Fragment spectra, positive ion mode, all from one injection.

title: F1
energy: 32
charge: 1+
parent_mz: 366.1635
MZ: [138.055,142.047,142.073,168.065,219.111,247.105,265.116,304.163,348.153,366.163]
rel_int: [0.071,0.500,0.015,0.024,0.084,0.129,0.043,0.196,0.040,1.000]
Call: C15H25N3NaO6+; most likely C15H25N3O6 as [M+Na]+. No structure assigned. Elutes at 5.8 min.
Annotated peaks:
  138.055 C7H8NO2+
  142.047 C4H9NNaO3+
  168.065 C8H10NO3+
  219.111 C10H16N2NaO2+
  247.105 C11H16N2NaO3+
  265.116 C11H18N2NaO4+
  304.163 C14H23N3NaO3+
  348.153 C15H23N3NaO5+
  366.163 C15H25N3NaO6+ (precursor)

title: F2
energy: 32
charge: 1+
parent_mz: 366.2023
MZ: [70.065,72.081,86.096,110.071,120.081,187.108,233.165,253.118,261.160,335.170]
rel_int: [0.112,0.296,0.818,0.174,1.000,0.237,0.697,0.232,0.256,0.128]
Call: Tentatively Leu-Phe-Ser, CC(C)CC(N)C(=O)NC(Cc1ccccc1)C(=O)NC(CO)C(=O)O or a related isomer (C18H27N3O5, [M+H]+). Class: Polypeptides. The spectrum may be mixed. Elutes at 5.8 min.
Annotated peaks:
  70.065 C4H8N+
  72.081 C4H10N+
  86.096 C5H12N+
  110.071 C5H8N3+
  120.081 C8H10N+
  187.108 C8H15N2O3+
  233.165 C14H21N2O+
  253.118 C12H17N2O4+
  261.160 C15H21N2O2+

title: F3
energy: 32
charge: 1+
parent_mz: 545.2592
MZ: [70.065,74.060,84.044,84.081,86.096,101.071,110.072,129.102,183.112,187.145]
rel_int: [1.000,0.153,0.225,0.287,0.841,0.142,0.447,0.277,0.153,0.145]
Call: By mass alone: 129.102 C6H13N2O+, 110.072 C5H8N3+, 101.071 C4H9N2O+, 86.096 C5H12N+, 84.081 C5H10N+, 84.044 C4H6NO+, 74.060 C3H8NO+, 70.065 C4H8N+. No confident formula. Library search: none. The spectrum may be mixed. Elutes at 5.8 min.

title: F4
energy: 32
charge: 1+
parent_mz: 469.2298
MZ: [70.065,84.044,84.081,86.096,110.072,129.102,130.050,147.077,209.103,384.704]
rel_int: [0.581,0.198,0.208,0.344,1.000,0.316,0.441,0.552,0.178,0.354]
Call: By mass alone: 147.077 C5H11N2O3+, 130.050 C5H8NO3+, 129.102 C6H13N2O+, 110.072 C5H8N3+, 86.096 C5H12N+, 84.081 C5H10N+, 84.044 C4H6NO+, 70.065 C4H8N+. Formula candidates: C21H33N4O8+, score 0.22. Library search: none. The spectrum may be mixed. Elutes at 5.9 min.

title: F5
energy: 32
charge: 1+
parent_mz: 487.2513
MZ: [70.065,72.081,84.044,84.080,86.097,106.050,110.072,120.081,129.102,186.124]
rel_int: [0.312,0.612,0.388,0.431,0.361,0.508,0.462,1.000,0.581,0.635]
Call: Tentative composition C20H35N6O8+. This spectrum alone may not be enough to confirm it. Elutes at 5.9 min.
Annotated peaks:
  70.065 C4H8N+
  72.081 C4H10N+
  84.044 C4H6NO+
  84.080 C5H10N+
  86.097 C5H12N+
  106.050 C3H8NO3+
  110.072 C5H8N3+
  120.081 C8H10N+
  129.102 C6H13N2O+
  186.124 C8H16N3O2+
Possible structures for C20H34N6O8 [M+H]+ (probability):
  CC(NC(=O)C(N)CC(=O)O)C(=O)NCC(=O)N1CCCC1C(=O)NC(CCCCN)C(=O)O (in silico) 0.15
  not listed 0.85

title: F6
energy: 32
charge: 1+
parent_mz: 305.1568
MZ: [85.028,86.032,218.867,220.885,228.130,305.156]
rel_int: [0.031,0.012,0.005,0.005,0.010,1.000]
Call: Composition C12H26NaO7+; not identified further. Another ion of the same compound would help confirm this. Elutes at 5.9 min.

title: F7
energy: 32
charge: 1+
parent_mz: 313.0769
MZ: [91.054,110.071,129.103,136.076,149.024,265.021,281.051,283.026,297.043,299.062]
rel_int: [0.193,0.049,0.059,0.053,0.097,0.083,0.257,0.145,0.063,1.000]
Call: Losses from the precursor: CH4O to 281.051. By mass alone: 91.054 C7H7+. No confident formula. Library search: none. Elutes at 5.9 min.

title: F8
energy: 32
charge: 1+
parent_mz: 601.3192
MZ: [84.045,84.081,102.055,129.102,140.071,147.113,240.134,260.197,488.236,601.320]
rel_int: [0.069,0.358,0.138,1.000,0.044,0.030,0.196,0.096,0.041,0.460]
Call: C26H45N6O10+; most likely C26H44N6O10 as [M+H]+. No structure assigned. Class: Polypeptides. Elutes at 5.9 min.
Annotated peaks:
  84.045 C4H6NO+
  84.081 C5H10N+
  102.055 C4H8NO2+
  129.102 C6H13N2O+
  140.071 C7H10NO2+
  240.134 C11H18N3O3+
  260.197 C12H26N3O3+
  488.236 C20H34N5O9+
  601.320 C26H45N6O10+ (precursor)

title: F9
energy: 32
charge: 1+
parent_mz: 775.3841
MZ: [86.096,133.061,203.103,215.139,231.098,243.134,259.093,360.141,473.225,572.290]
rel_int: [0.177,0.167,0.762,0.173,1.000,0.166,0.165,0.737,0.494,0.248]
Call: By mass alone: 86.096 C5H12N+. No confident formula. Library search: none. Elutes at 6.0 min.

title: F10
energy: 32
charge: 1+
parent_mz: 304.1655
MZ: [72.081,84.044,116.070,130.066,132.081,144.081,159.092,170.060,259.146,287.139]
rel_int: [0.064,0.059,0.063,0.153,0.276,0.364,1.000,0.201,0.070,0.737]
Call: Likely tryptophylvaline, CC(C)C(NC(=O)C(N)Cc1c[nH]c2ccccc12)C(=O)O or a close isomer (C16H21N3O3, [M+H]+). Elutes at 6.0 min.
Annotated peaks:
  72.081 C4H10N+
  84.044 C4H6NO+
  116.070 C5H10NO2+
  130.066 C9H8N+
  132.081 C9H10N+
  144.081 C10H10N+
  159.092 C10H11N2+
  170.060 C11H8NO+
  287.139 C16H19N2O3+
Possible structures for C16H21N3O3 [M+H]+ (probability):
  tryptophylvaline, CC(C)C(NC(=O)C(N)Cc1c[nH]c2ccccc12)C(=O)O 0.75
  not listed 0.25

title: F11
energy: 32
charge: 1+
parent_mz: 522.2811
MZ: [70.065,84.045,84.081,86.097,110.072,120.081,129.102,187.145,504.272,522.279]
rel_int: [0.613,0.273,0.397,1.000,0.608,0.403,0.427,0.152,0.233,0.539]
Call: C26H40N3O8+; most likely C26H39N3O8 as [M+H]+. No structure assigned. The spectrum may be mixed. Elutes at 6.0 min.
Annotated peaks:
  70.065 C4H8N+
  84.045 C4H6NO+
  84.081 C5H10N+
  86.097 C5H12N+
  110.072 C5H8N3+
  120.081 C8H10N+
  129.102 C6H13N2O+
  187.145 C9H19N2O2+
  504.272 C26H38N3O7+
  522.279 C26H40N3O8+ (precursor)

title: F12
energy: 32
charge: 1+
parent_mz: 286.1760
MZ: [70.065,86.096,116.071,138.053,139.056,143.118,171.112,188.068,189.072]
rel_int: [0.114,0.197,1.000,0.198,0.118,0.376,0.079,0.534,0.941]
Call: C13H24N3O4+; most likely C13H23N3O4 as [M+H]+. No structure assigned. The spectrum may be mixed. Elutes at 6.0 min.

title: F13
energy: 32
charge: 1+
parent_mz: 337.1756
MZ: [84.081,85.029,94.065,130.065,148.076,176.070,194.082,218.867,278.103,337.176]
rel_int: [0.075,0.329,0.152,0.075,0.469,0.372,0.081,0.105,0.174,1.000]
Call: C17H25N2O5+; most likely C17H24N2O5 as [M+H]+. No structure assigned. Elutes at 6.0 min.
Annotated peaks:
  84.081 C5H10N+
  85.029 C4H5O2+
  94.065 C6H8N+
  130.065 C9H8N+
  148.076 C9H10NO+
  176.070 C10H10NO2+
  194.082 C10H12NO3+
  278.103 C14H16NO5+
  337.176 C17H25N2O5+ (precursor)
Possible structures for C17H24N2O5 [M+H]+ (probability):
  C[N+](C)(C)CC(CC(=O)[O-])OC(=O)CCC(=O)Nc1ccccc1 (in silico) 0.22
  not listed 0.78

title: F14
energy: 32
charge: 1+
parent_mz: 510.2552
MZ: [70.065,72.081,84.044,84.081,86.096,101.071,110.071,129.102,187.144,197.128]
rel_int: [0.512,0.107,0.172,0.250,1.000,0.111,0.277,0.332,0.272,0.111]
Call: By mass alone: 129.102 C6H13N2O+, 110.071 C5H8N3+, 101.071 C4H9N2O+, 86.096 C5H12N+, 84.081 C5H10N+, 84.044 C4H6NO+, 72.081 C4H10N+, 70.065 C4H8N+. No confident formula. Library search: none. The spectrum may be mixed. Elutes at 6.0 min.

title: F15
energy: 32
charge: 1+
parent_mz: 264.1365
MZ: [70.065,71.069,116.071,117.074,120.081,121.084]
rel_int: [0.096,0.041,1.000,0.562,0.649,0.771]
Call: By mass alone: 120.081 C8H10N+, 116.071 C5H10NO2+, 70.065 C4H8N+. No confident formula. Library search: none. The spectrum may be mixed. Elutes at 6.0 min.

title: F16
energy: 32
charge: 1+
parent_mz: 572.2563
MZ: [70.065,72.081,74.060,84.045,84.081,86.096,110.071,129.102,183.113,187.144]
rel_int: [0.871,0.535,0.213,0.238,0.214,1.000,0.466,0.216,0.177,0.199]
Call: Formula candidates: C24H38N5O11+, score 0.54. If right, neutral C24H37N5O11, [M+H]+. If C24H38N5O11+: fragment formulas: 187.144 C9H19N2O2+, 183.113 C9H15N2O2+, 129.102 C6H13N2O+, 110.071 C5H8N3+, 86.096 C5H12N+, 84.081 C5H10N+, 84.045 C4H6NO+, 74.060 C3H8NO+, 72.081 C4H10N+, 70.065 C4H8N+. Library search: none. The spectrum may be mixed. Elutes at 6.0 min.

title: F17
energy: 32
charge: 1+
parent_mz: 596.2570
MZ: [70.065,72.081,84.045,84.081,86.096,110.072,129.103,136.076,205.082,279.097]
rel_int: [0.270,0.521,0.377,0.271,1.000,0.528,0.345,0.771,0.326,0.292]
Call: By mass alone: 136.076 C8H10NO+, 129.103 C6H13N2O+, 110.072 C5H8N3+, 86.096 C5H12N+, 84.081 C5H10N+, 84.045 C4H6NO+, 72.081 C4H10N+, 70.065 C4H8N+. No confident formula. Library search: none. The spectrum may be mixed. Elutes at 6.1 min.

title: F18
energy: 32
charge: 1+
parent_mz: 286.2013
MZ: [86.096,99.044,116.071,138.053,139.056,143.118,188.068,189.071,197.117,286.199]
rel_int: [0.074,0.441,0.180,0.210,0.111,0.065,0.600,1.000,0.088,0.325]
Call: Tentative composition C15H28NO4+. This scan alone may not settle the call. The spectrum may be mixed. Elutes at 6.1 min.

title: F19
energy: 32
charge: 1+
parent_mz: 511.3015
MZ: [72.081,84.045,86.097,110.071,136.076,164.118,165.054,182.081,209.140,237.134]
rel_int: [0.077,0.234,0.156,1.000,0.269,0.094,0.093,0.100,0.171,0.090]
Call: By mass alone: 164.118 C9H14N3+, 136.076 C8H10NO+, 110.071 C5H8N3+, 86.097 C5H12N+, 84.045 C4H6NO+, 72.081 C4H10N+. No confident formula. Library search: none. The spectrum may be mixed. Elutes at 6.1 min.

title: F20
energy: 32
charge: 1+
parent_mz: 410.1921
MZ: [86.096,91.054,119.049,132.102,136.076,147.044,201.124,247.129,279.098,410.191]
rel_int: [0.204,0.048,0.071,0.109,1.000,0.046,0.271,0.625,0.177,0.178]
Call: Tentatively Tyr-Ile-Asp, CCC(C)C(NC(=O)C(N)Cc1ccc(O)cc1)C(=O)NC(CC(=O)O)C(=O)O or a related isomer (C19H27N3O7, [M+H]+). Elutes at 6.1 min.
Annotated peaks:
  86.096 C5H12N+
  91.054 C7H7+
  119.049 C8H7O+
  132.102 C6H14NO2+
  136.076 C8H10NO+
  147.044 C9H7O2+
  201.124 C9H17N2O3+
  247.129 C10H19N2O5+
  279.098 C13H15N2O5+
  410.191 C19H28N3O7+ (precursor)

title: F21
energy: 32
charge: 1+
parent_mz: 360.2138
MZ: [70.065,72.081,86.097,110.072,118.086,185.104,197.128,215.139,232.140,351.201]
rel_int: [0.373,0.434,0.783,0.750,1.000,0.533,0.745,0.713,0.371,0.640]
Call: By mass alone: 118.086 C5H12NO2+, 86.097 C5H12N+, 72.081 C4H10N+, 70.065 C4H8N+. No confident formula. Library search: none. The spectrum may be mixed. Elutes at 6.1 min.

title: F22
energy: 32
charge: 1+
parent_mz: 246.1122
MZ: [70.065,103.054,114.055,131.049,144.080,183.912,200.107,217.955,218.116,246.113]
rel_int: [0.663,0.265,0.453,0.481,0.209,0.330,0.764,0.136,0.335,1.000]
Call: Tentative composition C14H16NO3+. Class: Carboxylic acids and derivatives. Elutes at 6.2 min.
Annotated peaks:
  70.065 C4H8N+
  103.054 C8H7+
  114.055 C5H8NO2+
  131.049 C9H7O+
  144.080 C10H10N+
  200.107 C13H14NO+
  246.113 C14H16NO3+ (precursor)

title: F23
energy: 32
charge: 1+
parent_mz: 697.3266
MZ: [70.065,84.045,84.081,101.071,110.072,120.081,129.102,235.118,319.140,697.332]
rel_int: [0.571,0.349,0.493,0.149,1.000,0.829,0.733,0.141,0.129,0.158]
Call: By mass alone: 129.102 C6H13N2O+, 120.081 C8H10N+, 110.072 C5H8N3+, 101.071 C4H9N2O+, 84.081 C5H10N+, 84.045 C4H6NO+, 70.065 C4H8N+. No confident formula. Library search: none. The spectrum may be mixed. Elutes at 6.2 min.

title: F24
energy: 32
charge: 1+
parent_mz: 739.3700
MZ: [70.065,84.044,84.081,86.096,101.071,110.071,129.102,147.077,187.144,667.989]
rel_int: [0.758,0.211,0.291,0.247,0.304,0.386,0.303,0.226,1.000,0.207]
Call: By mass alone: 147.077 C5H11N2O3+, 129.102 C6H13N2O+, 110.071 C5H8N3+, 101.071 C4H9N2O+, 86.096 C5H12N+, 84.081 C5H10N+, 84.044 C4H6NO+, 70.065 C4H8N+. Formula candidates: C42H51N4O8+, score 0.11. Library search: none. Elutes at 6.2 min.

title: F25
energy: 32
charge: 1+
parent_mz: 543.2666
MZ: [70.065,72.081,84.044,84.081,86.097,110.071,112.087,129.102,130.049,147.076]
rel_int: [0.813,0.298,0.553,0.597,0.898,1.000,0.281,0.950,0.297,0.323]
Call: By mass alone: 147.076 C5H11N2O3+, 129.102 C6H13N2O+, 112.087 C5H10N3+, 110.071 C5H8N3+, 86.097 C5H12N+, 84.081 C5H10N+, 84.044 C4H6NO+, 72.081 C4H10N+, 70.065 C4H8N+. No confident formula. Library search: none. The spectrum may be mixed. Elutes at 6.2 min.

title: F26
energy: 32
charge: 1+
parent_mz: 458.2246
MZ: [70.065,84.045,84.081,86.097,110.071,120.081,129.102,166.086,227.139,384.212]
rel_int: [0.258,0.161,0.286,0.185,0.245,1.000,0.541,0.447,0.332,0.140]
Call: C19H32N5O8+; most likely C19H31N5O8 as [M+H]+. No structure assigned. This scan alone may not settle the call. The spectrum may be mixed. Elutes at 6.2 min.
Annotated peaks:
  70.065 C4H8N+
  84.045 C4H6NO+
  84.081 C5H10N+
  86.097 C5H12N+
  110.071 C5H8N3+
  120.081 C8H10N+
  129.102 C6H13N2O+
  166.086 C9H12NO2+
  227.139 C11H19N2O3+
  384.212 C18H30N3O6+

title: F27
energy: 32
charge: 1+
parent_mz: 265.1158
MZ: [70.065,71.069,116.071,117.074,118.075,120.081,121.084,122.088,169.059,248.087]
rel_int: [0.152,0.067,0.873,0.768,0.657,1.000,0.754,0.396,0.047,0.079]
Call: Tentative composition C11H18N2NaO4+. The spectrum may be mixed. Elutes at 6.2 min.
Annotated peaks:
  70.065 C4H8N+
  116.071 C5H10NO2+
  120.081 C8H10N+
  169.059 C5H10N2NaO3+

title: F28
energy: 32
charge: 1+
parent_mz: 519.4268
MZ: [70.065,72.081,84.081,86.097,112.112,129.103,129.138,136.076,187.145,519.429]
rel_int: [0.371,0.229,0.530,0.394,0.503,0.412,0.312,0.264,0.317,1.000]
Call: Formula candidates: C30H55N4O3+, score 0.92. If right, neutral C30H54N4O3, [M+H]+. If C30H55N4O3+: fragment formulas: 187.145 C9H19N2O2+, 136.076 C8H10NO+, 129.138 C7H17N2+, 129.103 C6H13N2O+, 112.112 C7H14N+, 86.097 C5H12N+, 84.081 C5H10N+, 72.081 C4H10N+, 70.065 C4H8N+. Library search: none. The spectrum may be mixed. Elutes at 6.2 min.

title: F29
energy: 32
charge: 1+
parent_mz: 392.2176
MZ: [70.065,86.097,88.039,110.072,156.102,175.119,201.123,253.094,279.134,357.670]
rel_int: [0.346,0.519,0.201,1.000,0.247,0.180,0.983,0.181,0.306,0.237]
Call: C20H30N3O5+; most likely C20H29N3O5 as [M+H]+. No structure assigned. This scan alone may not settle the call. The spectrum may be mixed. Elutes at 6.2 min.
Annotated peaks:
  70.065 C4H8N+
  86.097 C5H12N+
  88.039 C3H6NO2+
  110.072 C5H8N3+
  156.102 C8H14NO2+
  201.123 C9H17N2O3+
  279.134 C14H19N2O4+

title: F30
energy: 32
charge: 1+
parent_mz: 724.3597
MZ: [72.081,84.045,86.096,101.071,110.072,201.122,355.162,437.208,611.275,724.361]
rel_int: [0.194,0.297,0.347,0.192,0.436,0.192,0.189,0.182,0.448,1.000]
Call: C29H51N9NaO11+; most likely C29H51N9O11 as [M+Na]+. No structure assigned. Elutes at 6.3 min.
Annotated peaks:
  72.081 C4H10N+
  84.045 C4H6NO+
  86.096 C5H12N+
  101.071 C4H9N2O+
  110.072 C5H8N3+
  611.275 C23H40N8NaO10+
  724.361 C29H51N9NaO11+ (precursor)

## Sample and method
Species: Homo sapiens
Instrument: Thermo Q Exactive HF-X Orbitrap
Study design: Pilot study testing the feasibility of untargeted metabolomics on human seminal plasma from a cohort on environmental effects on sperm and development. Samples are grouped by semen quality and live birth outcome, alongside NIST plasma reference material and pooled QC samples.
Sample metadata: birth outcome: Live birth; material: seminal plasma; clinical group: low semen quality; chromatography: Reversed phase; Acquity UPLC HSS T3 C18 (100 x 2.1mm, 1.8um); seminal quality: LSQ
Data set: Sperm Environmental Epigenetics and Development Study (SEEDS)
